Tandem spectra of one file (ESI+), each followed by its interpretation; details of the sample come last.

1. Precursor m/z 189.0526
(189.054, 100.00) <C11H9O3+ precursor>
(121.028, 73.88) <C7H5O2+>
(161.059, 56.84) <C10H9O2+>
(115.054, 38.04) <C9H7+>
(89.038, 30.18) <C7H5+>
(133.064, 24.50) <C9H9O+>
(162.063, 21.02)
(77.039, 12.61) <C6H5+>
(164.191, 10.78)
(94.042, 10.42) <C6H6O+•>
Assignment: [M+H]+ of C11H8O3; probably Plumbagin, CC1=CC(=O)c2c(O)cccc2C1=O or a near isomer. Class: Naphthalenes. Elutes at 8.9 min.
Structure candidates for C11H8O3 [M+H]+, most likely first: Plumbagin, CC1=CC(=O)c2c(O)cccc2C1=O: 0.29; Isoplumbagin, CC1=CC(=O)c2cccc(O)c2C1=O: 0.07; other: 0.64

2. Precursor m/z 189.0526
(189.055, 100.00) <C11H9O3+ precursor>
(121.027, 75.83) <C7H5O2+>
(161.059, 74.37) <C10H9O2+>
(115.055, 57.37) <C9H7+>
(171.040, 23.44)
(89.038, 23.06) <C7H5+>
(133.064, 20.85) <C9H9O+>
(162.065, 16.60)
(91.054, 13.65) <C7H7+>
(131.048, 12.55) <C9H7O+>
Assignment: Tentatively Plumbagin, CC1=CC(=O)c2c(O)cccc2C1=O or a related isomer (C11H8O3, [M+H]+). Elutes at 8.9 min.
Structure candidates for C11H8O3 [M+H]+, most likely first: Plumbagin, CC1=CC(=O)c2c(O)cccc2C1=O: 0.31; Isoplumbagin, CC1=CC(=O)c2cccc(O)c2C1=O: 0.07; other: 0.62

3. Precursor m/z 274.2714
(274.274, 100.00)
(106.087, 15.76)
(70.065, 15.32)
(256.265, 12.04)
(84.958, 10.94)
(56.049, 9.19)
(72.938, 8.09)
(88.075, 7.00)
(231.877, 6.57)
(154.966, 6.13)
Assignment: Ion C16H36NO2+, likely [M+H]+ of C16H35NO2; structure open. Elutes at 12.0 min.

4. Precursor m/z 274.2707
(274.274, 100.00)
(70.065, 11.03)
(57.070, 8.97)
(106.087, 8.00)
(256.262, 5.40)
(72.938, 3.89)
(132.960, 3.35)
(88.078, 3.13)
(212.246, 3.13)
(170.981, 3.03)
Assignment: Ion formula C16H36NO2+; adduct and structure open. This scan alone may not settle the call. Elutes at 12.1 min.

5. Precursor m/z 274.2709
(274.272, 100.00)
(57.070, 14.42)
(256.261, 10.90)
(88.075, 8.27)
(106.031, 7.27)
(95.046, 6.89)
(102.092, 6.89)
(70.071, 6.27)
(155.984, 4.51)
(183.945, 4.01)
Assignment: Best ion formula, uncertain: C16H36NO2+. Elutes at 12.1 min.

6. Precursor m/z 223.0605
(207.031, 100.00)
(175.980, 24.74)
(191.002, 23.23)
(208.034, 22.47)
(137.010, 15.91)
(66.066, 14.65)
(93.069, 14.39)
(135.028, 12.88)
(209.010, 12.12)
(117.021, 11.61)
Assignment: Fragments with one fitting formula: 93.069 C7H9+. Elutes at 13.2 min.

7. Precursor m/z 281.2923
(281.294, 100.00) <C18H37N2+ precursor>
(97.076, 63.13) <C5H9N2+>
(139.122, 18.92) <C8H15N2+>
(111.092, 11.35) <C6H11N2+>
(84.066, 10.16)
(98.081, 8.56)
(57.070, 8.37) <C4H9+>
(223.217, 7.57) <C14H27N2+>
(153.985, 7.17)
(238.227, 6.97)
Assignment: Ion C18H37N2+, likely [M+H]+ of C18H36N2; structure open. This scan alone may not settle the call. Elutes at 15.8 min.
Structure candidates for C18H36N2 [M+H]+, most likely first: 2-pentadecyl-4,5-dihydro-1H-imidazole, CCCCCCCCCCCCCCCC1=NCCN1: 0.39; other: 0.61

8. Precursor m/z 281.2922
(281.294, 100.00) <C18H37N2+ precursor>
(97.075, 47.19) <C5H9N2+>
(84.069, 30.81)
(85.064, 7.59)
(74.960, 7.43)
(153.144, 6.98)
(209.202, 6.22) <C13H25N2+>
(99.042, 5.92)
(228.936, 5.92)
(181.171, 5.77)
Assignment: Ion C18H37N2+, likely [M+H]+ of C18H36N2; structure open. This scan alone may not settle the call. Elutes at 15.8 min.
Structure candidates for C18H36N2 [M+H]+, most likely first: 2-pentadecyl-4,5-dihydro-1H-imidazole, CCCCCCCCCCCCCCCC1=NCCN1: 0.39; other: 0.61

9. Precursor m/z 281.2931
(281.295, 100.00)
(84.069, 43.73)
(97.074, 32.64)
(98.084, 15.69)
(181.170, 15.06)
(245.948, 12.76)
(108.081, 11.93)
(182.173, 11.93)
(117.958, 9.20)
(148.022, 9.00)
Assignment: Best ion formula, uncertain: C18H37N2+. This scan alone may not settle the call. Elutes at 15.8 min.

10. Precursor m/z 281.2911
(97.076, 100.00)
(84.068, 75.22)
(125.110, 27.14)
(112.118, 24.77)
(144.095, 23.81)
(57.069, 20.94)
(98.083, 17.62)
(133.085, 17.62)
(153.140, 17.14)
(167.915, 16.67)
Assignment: Fragments with one fitting formula: 57.069 C4H9+. Elutes at 15.8 min.

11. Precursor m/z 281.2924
(97.076, 100.00) <C5H9N2+>
(281.294, 99.80) <C18H37N2+ precursor>
(84.067, 26.49)
(113.107, 9.21) <C6H13N2+>
(111.090, 9.02)
(98.093, 8.64)
(209.206, 6.72)
(55.058, 6.52)
(201.043, 5.18)
(167.152, 4.42)
Assignment: Best ion formula, uncertain: C18H37N2+. This scan alone may not settle the call. Elutes at 15.8 min.

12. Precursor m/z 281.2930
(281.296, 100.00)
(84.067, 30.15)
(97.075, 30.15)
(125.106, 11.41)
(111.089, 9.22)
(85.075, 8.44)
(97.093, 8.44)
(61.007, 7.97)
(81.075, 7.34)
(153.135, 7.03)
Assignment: Best ion formula, uncertain: C18H37N2+. Elutes at 15.8 min.

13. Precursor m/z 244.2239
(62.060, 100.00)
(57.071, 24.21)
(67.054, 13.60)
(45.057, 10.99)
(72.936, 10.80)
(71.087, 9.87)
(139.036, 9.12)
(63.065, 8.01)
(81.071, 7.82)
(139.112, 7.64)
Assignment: Unknown. Elutes at 16.5 min.

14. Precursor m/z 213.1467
(111.043, 100.00) <C6H7O2+>
(55.054, 43.82) <C4H7+>
(125.061, 43.60) <C7H9O2+>
(57.069, 42.04) <C4H9+>
(107.084, 20.43) <C8H11+>
(112.045, 15.12)
(95.086, 14.54) <C7H11+>
(163.112, 14.54) <C11H15O+>
(105.044, 14.15)
(135.077, 13.35)
Assignment: Ion C12H21O3+, likely [M+H]+ of C12H20O3; structure open. Elutes at 16.5 min.

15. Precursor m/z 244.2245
(62.060, 100.00) <C2H8NO+>
(57.070, 18.37) <C4H9+>
(208.909, 12.24)
(56.049, 10.21) <C3H6N+>
(148.985, 10.21)
(71.086, 9.75) <C5H11+>
(95.086, 9.75) <C7H11+>
(93.070, 7.71) <C7H9+>
(114.969, 7.71)
(226.220, 7.48)
Assignment: [M+H]+ of C14H29NO2; probably N-lauroylethanolamine, CCCCCCCCCCCC(=O)NCCO or a near isomer. Class: Organonitrogen compounds. Elutes at 16.7 min.
Structure candidates for C14H29NO2 [M+H]+, most likely first: N-lauroylethanolamine, CCCCCCCCCCCC(=O)NCCO: 0.87; other: 0.13

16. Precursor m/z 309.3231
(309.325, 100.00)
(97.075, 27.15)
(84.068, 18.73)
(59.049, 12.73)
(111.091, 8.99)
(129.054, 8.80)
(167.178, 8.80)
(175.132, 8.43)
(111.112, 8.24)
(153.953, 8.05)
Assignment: Ion formula C20H41N2+; adduct and structure open. This scan alone may not settle the call. Elutes at 17.6 min.

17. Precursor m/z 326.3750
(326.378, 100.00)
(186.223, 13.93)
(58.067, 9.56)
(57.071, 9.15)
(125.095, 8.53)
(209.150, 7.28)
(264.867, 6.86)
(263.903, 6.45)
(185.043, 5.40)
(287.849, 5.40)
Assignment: Tentatively Didecyl-dimethylammonium, CCCCCCCCCC[N+](C)(C)CCCCCCCCCC or a related isomer (C22H48N, [M]+). Elutes at 17.9 min.

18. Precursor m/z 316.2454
(116.070, 100.00) <C5H10NO2+>
(134.081, 31.08) <C5H12NO3+>
(106.085, 14.66)
(117.072, 14.29)
(72.046, 8.97)
(88.077, 6.67) <C4H10NO+>
(70.063, 5.39)
(85.101, 4.66) <C6H13+>
(135.084, 4.18)
(115.001, 3.03)
Assignment: Best ion formula, uncertain: C17H34NO4+. This scan alone may not settle the call. Elutes at 18.8 min.

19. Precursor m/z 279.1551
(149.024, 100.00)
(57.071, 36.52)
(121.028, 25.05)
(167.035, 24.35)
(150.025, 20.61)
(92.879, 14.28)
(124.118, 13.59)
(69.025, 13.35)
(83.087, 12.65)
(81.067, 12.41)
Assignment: Best ion formula, uncertain: C14H24NaO4+. Elutes at 20.1 min.

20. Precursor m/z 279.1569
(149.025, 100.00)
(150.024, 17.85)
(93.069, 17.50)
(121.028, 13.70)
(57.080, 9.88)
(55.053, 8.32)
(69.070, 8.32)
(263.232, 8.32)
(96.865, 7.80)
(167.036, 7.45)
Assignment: Ion C16H23O4+, likely [M+H]+ of C16H22O4; structure open. Some main peaks are unassigned, so the spectrum may be mixed. Elutes at 20.1 min.

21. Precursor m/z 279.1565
(149.022, 100.00) <C8H5O3+>
(57.070, 18.35) <C4H9+>
(121.040, 10.80)
(121.029, 9.97) <C7H5O2+>
(93.034, 5.78) <C6H5O+>
(150.022, 5.53)
(59.049, 3.94)
(69.070, 3.85)
(111.079, 3.85)
(151.033, 3.77)
Assignment: Tentatively Diisobutyl phthalate, CC(C)COC(=O)c1ccccc1C(=O)OCC(C)C or a related isomer (C16H22O4, [M+H]+). Class: Benzene and substituted derivatives. Elutes at 20.1 min.
Structure candidates for C16H22O4 [M+H]+, most likely first: Dibutyl phthalate, CCCCOC(=O)c1ccccc1C(=O)OCCCC: 0.26; Diisobutyl phthalate, CC(C)COC(=O)c1ccccc1C(=O)OCC(C)C: 0.15; Octyl hydrogen phthalate, CCCCCCCCOC(=O)c1ccccc1C(=O)O: 0.04; 2-Methyl butyl propyl phthalate, CCCOC(=O)c1ccccc1C(=O)OCC(C)CC: 0.04; other: 0.51

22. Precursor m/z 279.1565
(149.022, 100.00) <C8H5O3+>
(57.070, 47.73) <C4H9+>
(121.036, 12.72)
(150.025, 11.56)
(93.032, 6.03)
(165.128, 5.53)
(183.032, 4.46)
(45.021, 4.21)
(133.100, 4.13) <C10H13+>
(256.884, 3.96)
Assignment: Ion C16H23O4+, likely [M+H]+ of C16H22O4; structure open. This scan alone may not settle the call. Elutes at 20.1 min.
Structure candidates for C16H22O4 [M+H]+, most likely first: Dibutyl phthalate, CCCCOC(=O)c1ccccc1C(=O)OCCCC: 0.15; Diisobutyl phthalate, CC(C)COC(=O)c1ccccc1C(=O)OCC(C)C: 0.07; MEHP, CCCCC(CC)COC(=O)c1ccccc1C(=O)O: 0.06; Octyl hydrogen phthalate, CCCCCCCCOC(=O)c1ccccc1C(=O)O: 0.04; other: 0.68

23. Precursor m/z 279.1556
(149.023, 100.00) <C8H5O3+>
(57.070, 56.20) <C4H9+>
(121.029, 31.37)
(150.026, 11.02)
(100.077, 4.29)
(72.045, 4.12)
(167.030, 4.12)
(81.073, 3.62)
(95.052, 3.62)
(99.095, 3.53)
Assignment: Ion C16H23O4+, likely [M+H]+ of C16H22O4; structure open. This scan alone may not settle the call. Elutes at 20.2 min.
Structure candidates for C16H22O4 [M+H]+, most likely first: Diisobutyl phthalate, CC(C)COC(=O)c1ccccc1C(=O)OCC(C)C: 0.06; Dibutyl phthalate, CCCCOC(=O)c1ccccc1C(=O)OCCCC: 0.05; Octyl hydrogen phthalate, CCCCCCCCOC(=O)c1ccccc1C(=O)O: 0.04; 1-O-butyl 2-O-tert-butyl benzene-1,2-dicarboxylate, CCCCOC(=O)c1ccccc1C(=O)OC(C)(C)C: 0.03; other: 0.82

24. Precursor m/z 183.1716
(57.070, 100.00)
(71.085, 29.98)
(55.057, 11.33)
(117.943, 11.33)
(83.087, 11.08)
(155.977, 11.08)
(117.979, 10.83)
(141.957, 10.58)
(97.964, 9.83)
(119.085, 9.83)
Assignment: Fragments with one fitting formula: 71.085 C5H11+. Elutes at 20.2 min.

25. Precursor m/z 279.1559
(149.023, 100.00) <C8H5O3+>
(57.070, 35.89) <C4H9+>
(121.029, 18.13) <C7H5O2+>
(150.027, 14.99)
(93.033, 4.82) <C6H5O+>
(239.124, 3.80)
(114.092, 3.66)
(123.042, 3.51)
(111.044, 3.44)
(155.990, 3.36)
Assignment: Best ion formula, uncertain: C16H23O4+. This scan alone may not settle the call. Elutes at 20.2 min.
Structure candidates for C16H22O4 [M+H]+, most likely first: Dibutyl phthalate, CCCCOC(=O)c1ccccc1C(=O)OCCCC: 0.30; Diisobutyl phthalate, CC(C)COC(=O)c1ccccc1C(=O)OCC(C)C: 0.04; other: 0.66

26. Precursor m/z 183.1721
(57.070, 100.00) <C4H9+>
(81.069, 18.44) <C6H9+>
(117.980, 14.56)
(55.054, 11.16) <C4H7+>
(55.026, 10.36)
(159.967, 8.74)
(117.995, 8.09)
(95.086, 7.60) <C7H11+>
(137.966, 7.45)
(69.071, 7.28) <C5H9+>
Assignment: Best ion formula, uncertain: C12H23O+. This scan alone may not settle the call. Elutes at 20.2 min.
Structure candidates for C12H24O2 [M+H-H2O]+, most likely first: Dodecanoic acid, CCCCCCCCCCCC(=O)O: 0.27; other: 0.73

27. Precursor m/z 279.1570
(149.022, 100.00) <C8H5O3+>
(121.039, 20.75)
(121.027, 20.00) <C7H5O2+>
(57.070, 10.57) <C4H9+>
(150.028, 9.81)
(146.906, 5.41)
(174.860, 5.16)
(150.970, 4.90)
(157.084, 4.65)
(133.104, 4.53)
Assignment: Tentatively Diisobutyl phthalate, CC(C)COC(=O)c1ccccc1C(=O)OCC(C)C or a related isomer (C16H22O4, [M+H]+). Class: Benzene and substituted derivatives. Elutes at 20.3 min.
Structure candidates for C16H22O4 [M+H]+, most likely first: Dibutyl phthalate, CCCCOC(=O)c1ccccc1C(=O)OCCCC: 0.23; Diisobutyl phthalate, CC(C)COC(=O)c1ccccc1C(=O)OCC(C)C: 0.15; Octyl hydrogen phthalate, CCCCCCCCOC(=O)c1ccccc1C(=O)O: 0.11; Butyl isobutyl phthalate, CCCCOC(=O)c1ccccc1C(=O)OCC(C)C: 0.05; other: 0.46

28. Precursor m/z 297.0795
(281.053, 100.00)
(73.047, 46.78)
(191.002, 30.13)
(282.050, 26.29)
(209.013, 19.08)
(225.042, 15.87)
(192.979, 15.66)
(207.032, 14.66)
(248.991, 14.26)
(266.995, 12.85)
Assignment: Reads as siloxane background ion. Elutes at 20.4 min.

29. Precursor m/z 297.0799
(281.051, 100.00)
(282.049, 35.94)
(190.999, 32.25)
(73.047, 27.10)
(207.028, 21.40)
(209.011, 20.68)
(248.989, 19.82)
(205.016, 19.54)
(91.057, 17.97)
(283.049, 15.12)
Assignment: Reads as siloxane background ion. Elutes at 20.4 min.

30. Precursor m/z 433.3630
(151.075, 100.00) <C9H11O2+>
(152.082, 13.04) <C9H12O2+•>
(191.108, 11.41)
(412.876, 7.41)
(190.096, 7.26)
(74.008, 6.96)
(241.148, 6.67)
(346.005, 6.07)
(249.016, 5.93)
(81.066, 5.78)
Assignment: Best ion formula, uncertain: C28H49O3+. This scan alone may not settle the call. Elutes at 20.7 min.
Structure candidates for C28H48O3 [M+H]+, most likely first: 13'-Hydroxy-gamma-tocopherol, Cc1c(O)cc2c(c1C)OC(C)(CCCC(C)CCCC(C)CCCC(C)CO)CC2: 0.18; other: 0.82

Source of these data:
MS platform: Bruker Daltonics maXis series
Sample metadata: run type: pooled QC; method: diluted 1:10 injection, positive mode
Title: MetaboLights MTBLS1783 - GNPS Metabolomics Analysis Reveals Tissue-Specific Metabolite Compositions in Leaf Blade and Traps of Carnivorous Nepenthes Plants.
Keywords: GNPS Metabolomics MetaboLights
